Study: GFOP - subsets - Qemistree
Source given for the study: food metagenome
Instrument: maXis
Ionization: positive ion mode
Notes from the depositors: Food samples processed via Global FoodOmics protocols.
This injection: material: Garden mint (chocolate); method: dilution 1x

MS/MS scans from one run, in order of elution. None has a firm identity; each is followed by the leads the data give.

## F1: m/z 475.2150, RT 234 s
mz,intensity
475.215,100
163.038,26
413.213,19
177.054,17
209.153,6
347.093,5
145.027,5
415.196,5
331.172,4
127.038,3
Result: C22H35O11+; most likely C22H34O11 as [M+H]+. No structure assigned. A better scan would help confirm this.
Peaks:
- 127.038 = C6H7O3+
- 145.027 = C9H5O2+
- 163.038 = C9H7O3+
- 177.054 = C10H9O3+
- 209.153 = C13H21O2+
- 331.172 = C16H27O7+
- 415.196 = C20H31O9+ (C2H4O2 lost)
- 475.215 = C22H35O11+ (precursor)

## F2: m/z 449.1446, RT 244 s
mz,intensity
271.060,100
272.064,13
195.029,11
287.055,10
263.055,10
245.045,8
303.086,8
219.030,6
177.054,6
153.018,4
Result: C22H25O10+; most likely C22H24O10 as [M+H]+. No structure assigned. Class: Flavonoids. A better scan would help confirm this.
Peaks:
- 153.018 = C7H5O4+
- 177.054 = C10H9O3+
- 195.029 = C9H7O5+
- 219.030 = C11H7O5+
- 245.045 = C13H9O5+
- 263.055 = C13H11O6+
- 271.060 = C15H11O5+
- 287.055 = C15H11O6+
- 303.086 = C16H15O6+

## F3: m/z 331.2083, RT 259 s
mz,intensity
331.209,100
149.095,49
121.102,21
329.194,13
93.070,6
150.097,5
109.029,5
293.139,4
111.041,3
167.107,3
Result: Small ions: 121.102 C9H13+, 109.029 C6H5O2+, 93.070 C7H9+. No formula scored well. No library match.

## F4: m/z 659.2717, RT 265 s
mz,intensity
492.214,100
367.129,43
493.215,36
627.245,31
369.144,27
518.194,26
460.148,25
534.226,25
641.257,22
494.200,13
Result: C35H39N4O9+; most likely C35H38N4O9 as [M+H]+. No structure assigned. Class: Tetrapyrroles and derivatives.
Peaks:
- 369.144 = C20H21N2O5+
- 460.148 = C25H22N3O6+
- 627.245 = C34H35N4O8+ (CH4O lost)
- 641.257 = C35H37N4O8+ (H2O lost)

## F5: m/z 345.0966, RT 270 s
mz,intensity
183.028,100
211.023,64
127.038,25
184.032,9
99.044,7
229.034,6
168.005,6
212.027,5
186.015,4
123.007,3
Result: C18H17O7+; most likely C18H16O7 as [M+H]+. No structure assigned.
Peaks:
- 99.044 = C5H7O2+
- 127.038 = C6H7O3+
- 183.028 = C8H7O5+
- 211.023 = C9H7O6+
- 229.034 = C9H9O7+

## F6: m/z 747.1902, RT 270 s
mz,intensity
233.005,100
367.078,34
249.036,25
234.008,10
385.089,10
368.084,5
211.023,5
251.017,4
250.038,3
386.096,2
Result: Formula candidates: C30H39N2O18S+ (score 0.23, explains 100%). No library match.

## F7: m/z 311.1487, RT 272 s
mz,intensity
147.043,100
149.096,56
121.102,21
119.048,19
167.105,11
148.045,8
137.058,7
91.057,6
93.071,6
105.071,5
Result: Losses from the precursor: C6H10O5 to 149.096. Formula candidates: C16H23O6+ (score 0.82, explains 76%). Top candidate: [M+H]+ of C16H22O6. Under C16H23O6+: fragment formulas: 167.105 C10H15O2+, 149.096 C10H13O+, 147.043 C9H7O2+, 137.058 C8H9O2+, 121.102 C9H13+, 119.048 C8H7O+. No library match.

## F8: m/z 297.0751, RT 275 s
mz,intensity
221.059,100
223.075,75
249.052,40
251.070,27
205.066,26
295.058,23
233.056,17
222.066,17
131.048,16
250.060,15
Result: Ion formula C17H13O5+; adduct and structure open.
Peaks:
- 131.048 = C9H7O+
- 221.059 = C15H9O2+ (C2H4O3 lost)
- 222.066 = C15H10O2+•
- 223.075 = C15H11O2+ (C2H2O3 lost)
- 249.052 = C16H9O3+ (CH4O2 lost)
- 251.070 = C16H11O3+ (CH2O2 lost)
Ranked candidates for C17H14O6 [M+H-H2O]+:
- salvianolic acid F, O=C(O)C=Cc1ccc(O)c(O)c1C=Cc1ccc(O)c(O)c1 30%
- O=C(O)C(C=Cc1ccc(O)c(O)c1)=Cc1ccc(O)c(O)c1 9%
- not listed 61%

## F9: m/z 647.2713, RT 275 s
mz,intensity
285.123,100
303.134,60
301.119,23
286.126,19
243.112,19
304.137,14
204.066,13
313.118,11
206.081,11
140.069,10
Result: Tentative composition C34H39N4O9+. A better scan would help confirm this.
Peaks:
- 204.066 = C11H10NO3+
- 206.081 = C11H12NO3+
- 243.112 = C14H15N2O2+
- 285.123 = C16H17N2O3+
- 301.119 = C16H17N2O4+
- 303.134 = C16H19N2O4+
- 313.118 = C17H17N2O4+

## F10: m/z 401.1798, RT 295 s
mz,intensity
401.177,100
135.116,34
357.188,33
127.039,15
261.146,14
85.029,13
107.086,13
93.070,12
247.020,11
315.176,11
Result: Tentative composition C19H29O9+.
Peaks:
- 85.029 = C4H5O2+
- 93.070 = C7H9+
- 107.086 = C8H11+
- 127.039 = C6H7O3+
- 135.116 = C10H15+
- 357.188 = C18H29O7+ (CO2 lost)
- 401.177 = C19H29O9+ (precursor)
Ranked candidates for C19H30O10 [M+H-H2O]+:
- CC(C)C1=CC(OC2OC(COC(=O)CC(=O)O)C(O)C(O)C2O)C(C)(O)CC1 10%
- not listed 90%

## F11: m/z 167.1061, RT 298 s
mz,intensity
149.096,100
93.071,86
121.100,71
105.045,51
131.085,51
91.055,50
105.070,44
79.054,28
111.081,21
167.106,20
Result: C10H15O2+; most likely C10H14O2 as [M+H]+. No structure assigned.
Peaks:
- 79.054 = C6H7+ (C4H8O2 lost)
- 91.055 = C7H7+ (C3H8O2 lost)
- 105.070 = C8H9+ (C2H6O2 lost)
- 111.081 = C7H11O+ (C3H4O lost)
- 121.100 = C9H13+ (CH2O2 lost)
- 131.085 = C10H11+ (2 H2O lost)
- 149.096 = C10H13O+ (H2O lost)
- 167.106 = C10H15O2+ (precursor)
Ranked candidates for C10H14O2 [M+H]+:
- Mintlactone, CC1=C2CCC(C)CC2OC1=O 19%
- not listed 81%

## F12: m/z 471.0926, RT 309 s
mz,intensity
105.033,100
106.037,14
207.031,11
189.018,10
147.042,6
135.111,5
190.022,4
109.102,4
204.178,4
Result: Small ions: 135.111 C5H15N2O2+. Formula candidates: C16H19N6O9S+ (score 0.18, explains 94%); C21H21ClN2NaO7+ (score 0.09, explains 94%). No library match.

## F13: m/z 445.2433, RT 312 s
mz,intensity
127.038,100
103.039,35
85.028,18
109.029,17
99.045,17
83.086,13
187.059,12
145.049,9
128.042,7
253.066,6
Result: Tentative composition C22H37O9+.
Peaks:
- 83.086 = C6H11+
- 85.028 = C4H5O2+
- 99.045 = C5H7O2+
- 103.039 = C4H7O3+
- 109.029 = C6H5O2+
- 127.038 = C6H7O3+
- 145.049 = C6H9O4+
- 187.059 = C8H11O5+

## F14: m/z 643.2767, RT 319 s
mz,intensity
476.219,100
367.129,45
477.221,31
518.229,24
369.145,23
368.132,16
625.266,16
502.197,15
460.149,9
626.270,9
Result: Tentative composition C35H39N4O8+. Class: Tetrapyrroles and derivatives.
Peaks:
- 369.145 = C20H21N2O5+
- 460.149 = C25H22N3O6+
- 625.266 = C35H37N4O7+ (H2O lost)
Ranked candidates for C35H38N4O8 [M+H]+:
- C=CC1=C(C)C(Cc2[nH]c(C3c4[nH]c(Cc5[nH]c(C=O)c(C=O)c5CC)c(C)c4C(=O)C3C(=O)OC)c(CCC(=O)O)c2C)NC1=O (in silico) 10%
- not listed 90%

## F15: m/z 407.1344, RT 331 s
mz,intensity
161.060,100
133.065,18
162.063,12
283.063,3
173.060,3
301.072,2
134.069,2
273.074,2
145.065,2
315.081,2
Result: Formula candidates: C21H19N4O5+ (score 0.24, explains 96%). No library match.
